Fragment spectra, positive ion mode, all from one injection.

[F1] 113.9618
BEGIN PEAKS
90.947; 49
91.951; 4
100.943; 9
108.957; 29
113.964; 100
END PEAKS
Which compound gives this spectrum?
Reads as inorganic or metal-containing ion. This scan alone may not settle the call. Retention time: 12.4 min.

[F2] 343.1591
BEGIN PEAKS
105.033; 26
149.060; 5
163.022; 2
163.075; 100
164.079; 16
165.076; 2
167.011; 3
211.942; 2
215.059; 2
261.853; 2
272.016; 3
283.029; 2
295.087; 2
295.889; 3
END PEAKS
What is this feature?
Tentative formulas, best first: C13H27O10+ 0.33. Retention time: 12.5 min.

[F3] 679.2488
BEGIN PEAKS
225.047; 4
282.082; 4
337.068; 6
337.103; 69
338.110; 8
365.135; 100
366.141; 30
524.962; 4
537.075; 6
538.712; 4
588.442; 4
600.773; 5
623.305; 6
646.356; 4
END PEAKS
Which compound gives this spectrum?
Likely formula C35H34N8O5S ([M+H]+, ion C35H35N8O5S+). This scan alone may not settle the call. Retention time: 12.5 min.
Chance of each structure for C35H34N8O5S [M+H]+: [C-]#[N+]C(=Cc1cc2c(s1)-c1ccc(N(C)CCOC(=O)NCc3ccc(COc4nc(N)nc5nc[nH]c45)cc3)cc1C2(C)C)C(=O)OC (21%) | COC(=O)C(C#N)=Cc1cc2c(s1)-c1ccc(N(C)CCOC(=O)NCc3ccc(COc4nc(N)nc5nc[nH]c45)cc3)cc1C2(C)C (9%) | none of these (70%)

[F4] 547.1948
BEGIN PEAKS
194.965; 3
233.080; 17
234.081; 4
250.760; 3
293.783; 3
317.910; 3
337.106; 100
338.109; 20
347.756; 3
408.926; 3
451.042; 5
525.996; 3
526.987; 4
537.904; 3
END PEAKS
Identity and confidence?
Tentative formulas, best first: C23H35N2O11S+ 0.11. Retention time: 12.8 min.

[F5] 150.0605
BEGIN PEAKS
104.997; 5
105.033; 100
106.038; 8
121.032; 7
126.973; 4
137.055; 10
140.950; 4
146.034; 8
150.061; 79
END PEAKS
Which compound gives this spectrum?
Ion formula probably C7H10NaO2+. The selected precursor is its M+1 isotope peak. Retention time: 12.4 min.

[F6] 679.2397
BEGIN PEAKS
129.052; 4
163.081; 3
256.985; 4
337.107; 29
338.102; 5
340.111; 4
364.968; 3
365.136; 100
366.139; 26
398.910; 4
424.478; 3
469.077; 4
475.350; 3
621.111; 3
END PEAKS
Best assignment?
Ion formula probably C35H35N8O5S+. This scan alone may not settle the call. Retention time: 12.9 min.
Chance of each structure for C35H34N8O5S [M+H]+: [C-]#[N+]C(=Cc1cc2c(s1)-c1ccc(N(C)CCOC(=O)NCc3ccc(COc4nc(N)nc5nc[nH]c45)cc3)cc1C2(C)C)C(=O)OC (19%) | COC(=O)C(C#N)=Cc1cc2c(s1)-c1ccc(N(C)CCOC(=O)NCc3ccc(COc4nc(N)nc5nc[nH]c45)cc3)cc1C2(C)C (10%) | none of these (71%)

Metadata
Sample origin: Homo sapiens
Acquired on: maXis
Study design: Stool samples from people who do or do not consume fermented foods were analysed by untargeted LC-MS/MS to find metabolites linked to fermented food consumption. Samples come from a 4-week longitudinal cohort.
Material: feces
Title: Danone fermentation study
Accession: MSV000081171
